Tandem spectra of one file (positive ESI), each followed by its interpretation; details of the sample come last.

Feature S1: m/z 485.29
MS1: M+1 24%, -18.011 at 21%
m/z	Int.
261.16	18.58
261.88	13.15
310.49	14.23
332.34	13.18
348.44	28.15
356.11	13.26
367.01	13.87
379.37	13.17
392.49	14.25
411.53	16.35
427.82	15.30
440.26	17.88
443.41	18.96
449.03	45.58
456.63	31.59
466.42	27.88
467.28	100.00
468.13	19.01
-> Ion formula probably C22H46O9P+. This spectrum alone may not be enough to confirm it. tR 81.2 min. CE 35.

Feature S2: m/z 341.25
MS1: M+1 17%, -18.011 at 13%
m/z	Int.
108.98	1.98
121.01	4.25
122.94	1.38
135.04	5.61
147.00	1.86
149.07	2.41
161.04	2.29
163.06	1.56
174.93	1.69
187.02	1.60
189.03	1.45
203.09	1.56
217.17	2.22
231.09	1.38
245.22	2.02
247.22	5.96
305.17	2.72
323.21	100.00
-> Ion formula probably C23H33O2+. This spectrum alone may not be enough to confirm it. tR 82.5 min. CE 35.

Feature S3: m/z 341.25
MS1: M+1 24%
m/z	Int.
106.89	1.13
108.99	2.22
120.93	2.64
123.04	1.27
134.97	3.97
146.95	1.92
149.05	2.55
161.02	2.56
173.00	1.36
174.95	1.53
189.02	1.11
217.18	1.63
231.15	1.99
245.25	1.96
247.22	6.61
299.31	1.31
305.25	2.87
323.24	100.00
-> Ion formula probably C23H33O2+. This spectrum alone may not be enough to confirm it. Estimated probability 0.80. tR 81.4 min. CE 35.

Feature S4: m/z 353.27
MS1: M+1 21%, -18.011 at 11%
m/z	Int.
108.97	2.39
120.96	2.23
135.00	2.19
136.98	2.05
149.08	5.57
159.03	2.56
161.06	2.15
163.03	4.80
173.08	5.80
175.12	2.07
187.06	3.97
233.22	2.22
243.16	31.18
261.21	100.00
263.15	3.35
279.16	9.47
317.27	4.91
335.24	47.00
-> Ion formula probably C21H37O4+. This spectrum alone may not be enough to confirm it. tR 80.9 min. CE 35.

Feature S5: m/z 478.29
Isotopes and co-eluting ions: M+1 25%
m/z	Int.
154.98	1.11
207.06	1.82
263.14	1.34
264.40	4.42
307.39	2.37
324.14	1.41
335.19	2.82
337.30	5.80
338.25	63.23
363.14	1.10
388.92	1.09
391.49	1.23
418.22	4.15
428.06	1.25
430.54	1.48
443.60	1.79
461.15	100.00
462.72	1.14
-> Ion formula probably C23H45NO7P+. This spectrum alone may not be enough to confirm it. tR 80.5 min. CE 35.

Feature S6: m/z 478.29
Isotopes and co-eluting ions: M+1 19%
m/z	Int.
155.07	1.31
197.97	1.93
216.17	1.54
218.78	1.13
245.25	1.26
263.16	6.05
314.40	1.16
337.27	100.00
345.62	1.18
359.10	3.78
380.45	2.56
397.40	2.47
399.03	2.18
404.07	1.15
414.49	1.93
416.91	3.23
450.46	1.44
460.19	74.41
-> Ion formula probably C23H45NO7P+. This spectrum alone may not be enough to confirm it. Estimated probability 0.77. tR 80.7 min. CE 35.

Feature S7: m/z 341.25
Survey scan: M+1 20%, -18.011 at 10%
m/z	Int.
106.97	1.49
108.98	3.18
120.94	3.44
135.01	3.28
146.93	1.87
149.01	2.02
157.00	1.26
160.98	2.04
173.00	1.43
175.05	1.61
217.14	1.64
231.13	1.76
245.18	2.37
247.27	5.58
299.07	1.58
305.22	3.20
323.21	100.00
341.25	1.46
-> Ion formula probably C23H33O2+. This spectrum alone may not be enough to confirm it. tR 81.9 min. CE 35.

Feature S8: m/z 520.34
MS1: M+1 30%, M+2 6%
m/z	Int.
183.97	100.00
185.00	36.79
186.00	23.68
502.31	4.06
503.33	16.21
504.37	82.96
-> Ion formula probably C26H51NO7P+. This spectrum alone may not be enough to confirm it. tR 82.2 min. CE 35.

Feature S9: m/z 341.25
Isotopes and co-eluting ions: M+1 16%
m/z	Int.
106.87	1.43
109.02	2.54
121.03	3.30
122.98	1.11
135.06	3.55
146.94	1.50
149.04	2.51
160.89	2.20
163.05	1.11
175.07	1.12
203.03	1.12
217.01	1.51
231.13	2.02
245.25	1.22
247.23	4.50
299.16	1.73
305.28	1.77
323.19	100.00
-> Ion formula probably C23H33O2+. This spectrum alone may not be enough to confirm it. tR 81.1 min. CE 35.

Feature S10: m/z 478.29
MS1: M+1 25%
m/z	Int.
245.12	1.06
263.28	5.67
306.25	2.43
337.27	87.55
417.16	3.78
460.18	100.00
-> Ion formula probably C23H45NO7P+. This spectrum alone may not be enough to confirm it. tR 80.4 min. CE 35.

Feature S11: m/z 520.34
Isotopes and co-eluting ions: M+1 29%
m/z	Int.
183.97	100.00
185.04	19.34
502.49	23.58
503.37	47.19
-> Ion formula probably C26H51NO7P+. This spectrum alone may not be enough to confirm it. tR 82.0 min. CE 35.

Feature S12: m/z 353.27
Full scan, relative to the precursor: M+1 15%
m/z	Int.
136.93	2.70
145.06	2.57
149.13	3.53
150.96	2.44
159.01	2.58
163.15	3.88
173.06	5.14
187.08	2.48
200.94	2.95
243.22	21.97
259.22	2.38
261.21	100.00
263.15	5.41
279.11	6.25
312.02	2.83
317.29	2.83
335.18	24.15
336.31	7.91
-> A weak lead: MG 18:3, C21H36O4, [M+H]+. This spectrum alone may not be enough to confirm it. Estimated probability 0.53. tR 82.2 min. CE 35.

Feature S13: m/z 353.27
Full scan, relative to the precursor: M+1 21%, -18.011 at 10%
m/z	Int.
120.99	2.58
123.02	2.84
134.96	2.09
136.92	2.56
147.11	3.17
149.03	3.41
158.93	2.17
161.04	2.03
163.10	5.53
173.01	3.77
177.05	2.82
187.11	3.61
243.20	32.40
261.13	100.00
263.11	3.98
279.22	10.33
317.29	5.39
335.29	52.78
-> Ion formula probably C21H37O4+. This spectrum alone may not be enough to confirm it. tR 80.8 min. CE 35.

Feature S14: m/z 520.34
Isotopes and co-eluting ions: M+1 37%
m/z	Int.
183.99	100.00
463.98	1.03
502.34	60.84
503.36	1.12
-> Ion formula probably C26H51NO7P+. This spectrum alone may not be enough to confirm it. tR 81.8 min. CE 35.

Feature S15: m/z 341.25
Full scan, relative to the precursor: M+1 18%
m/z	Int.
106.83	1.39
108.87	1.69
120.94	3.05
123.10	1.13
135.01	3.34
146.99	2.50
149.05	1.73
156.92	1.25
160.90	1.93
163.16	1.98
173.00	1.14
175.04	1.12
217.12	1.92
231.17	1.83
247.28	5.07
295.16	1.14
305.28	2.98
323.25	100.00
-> Ion formula probably C23H33O2+. This spectrum alone may not be enough to confirm it. tR 80.5 min. CE 35.

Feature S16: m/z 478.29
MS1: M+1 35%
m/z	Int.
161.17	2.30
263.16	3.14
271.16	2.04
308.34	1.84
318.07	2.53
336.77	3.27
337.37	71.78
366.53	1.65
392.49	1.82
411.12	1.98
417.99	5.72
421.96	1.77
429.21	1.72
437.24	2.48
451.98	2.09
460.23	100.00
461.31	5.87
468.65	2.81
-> Ion formula probably C23H45NO7P+. This spectrum alone may not be enough to confirm it. tR 81.5 min. CE 35.

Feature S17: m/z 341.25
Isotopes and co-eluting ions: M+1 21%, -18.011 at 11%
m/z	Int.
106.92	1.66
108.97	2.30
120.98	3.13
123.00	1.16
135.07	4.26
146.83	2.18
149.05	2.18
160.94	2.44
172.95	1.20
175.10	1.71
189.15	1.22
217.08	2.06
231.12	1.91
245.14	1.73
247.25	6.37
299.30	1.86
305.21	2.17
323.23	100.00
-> Ion formula probably C23H33O2+. This spectrum alone may not be enough to confirm it. tR 82.1 min. CE 35.

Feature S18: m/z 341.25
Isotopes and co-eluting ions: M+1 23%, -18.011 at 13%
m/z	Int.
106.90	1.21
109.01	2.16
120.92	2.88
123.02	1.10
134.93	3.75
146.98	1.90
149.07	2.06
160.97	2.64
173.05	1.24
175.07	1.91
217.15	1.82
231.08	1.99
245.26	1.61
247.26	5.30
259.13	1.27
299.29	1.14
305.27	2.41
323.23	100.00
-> Ion formula probably C23H33O2+. This spectrum alone may not be enough to confirm it. tR 81.0 min. CE 35.

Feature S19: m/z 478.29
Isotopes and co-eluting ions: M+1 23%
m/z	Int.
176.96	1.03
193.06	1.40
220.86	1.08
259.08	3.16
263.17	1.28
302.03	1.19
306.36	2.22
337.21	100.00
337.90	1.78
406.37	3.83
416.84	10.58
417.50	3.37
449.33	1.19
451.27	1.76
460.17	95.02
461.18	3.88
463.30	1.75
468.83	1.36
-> Ion formula probably C23H45NO7P+. This spectrum alone may not be enough to confirm it. tR 80.8 min. CE 35.

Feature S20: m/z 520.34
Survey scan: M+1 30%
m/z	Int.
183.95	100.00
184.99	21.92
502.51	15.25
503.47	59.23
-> Ion formula probably C26H51NO7P+. This spectrum alone may not be enough to confirm it. tR 82.5 min. CE 35.

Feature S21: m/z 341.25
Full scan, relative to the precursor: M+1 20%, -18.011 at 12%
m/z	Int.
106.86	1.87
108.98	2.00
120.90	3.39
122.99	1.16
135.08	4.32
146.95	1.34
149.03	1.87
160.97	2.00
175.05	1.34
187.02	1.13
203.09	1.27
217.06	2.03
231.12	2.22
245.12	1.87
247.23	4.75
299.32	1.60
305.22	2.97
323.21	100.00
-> Ion formula probably C23H33O2+. This spectrum alone may not be enough to confirm it. tR 81.5 min. CE 35.

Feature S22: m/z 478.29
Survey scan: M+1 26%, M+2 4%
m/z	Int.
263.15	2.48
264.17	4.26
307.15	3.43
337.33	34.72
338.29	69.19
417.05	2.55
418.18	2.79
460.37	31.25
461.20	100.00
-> Ion formula probably C23H45NO7P+. This spectrum alone may not be enough to confirm it. tR 80.3 min. CE 35.

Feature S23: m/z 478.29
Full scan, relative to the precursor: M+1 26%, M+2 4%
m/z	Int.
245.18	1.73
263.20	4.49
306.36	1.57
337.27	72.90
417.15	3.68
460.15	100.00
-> Ion formula probably C23H45NO7P+. This spectrum alone may not be enough to confirm it. tR 80.3 min. CE 35.

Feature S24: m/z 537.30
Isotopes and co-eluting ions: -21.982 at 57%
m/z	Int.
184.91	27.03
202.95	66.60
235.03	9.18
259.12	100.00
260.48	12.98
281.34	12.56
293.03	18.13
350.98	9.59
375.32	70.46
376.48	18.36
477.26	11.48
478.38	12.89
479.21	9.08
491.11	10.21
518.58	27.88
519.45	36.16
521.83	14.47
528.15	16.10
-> Ion formula probably C27H46NaO9+. This spectrum alone may not be enough to confirm it. tR 81.0 min. CE 35.

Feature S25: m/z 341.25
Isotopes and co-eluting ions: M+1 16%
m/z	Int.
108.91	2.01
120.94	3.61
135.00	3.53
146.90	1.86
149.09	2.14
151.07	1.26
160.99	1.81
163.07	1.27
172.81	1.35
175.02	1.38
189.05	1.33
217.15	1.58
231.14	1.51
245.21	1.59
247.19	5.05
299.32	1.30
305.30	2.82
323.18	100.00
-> Ion formula probably C23H33O2+. This spectrum alone may not be enough to confirm it. tR 80.4 min. CE 35.

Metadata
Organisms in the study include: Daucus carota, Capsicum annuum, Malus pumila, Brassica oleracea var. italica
Instrument: LTQ-FT (Thermo Fisher Scientific)
This injection: tissue: shoot; isolate: KDRI2022_SE62_KP005; organism: Brassica rapa var. pekinensis
Project: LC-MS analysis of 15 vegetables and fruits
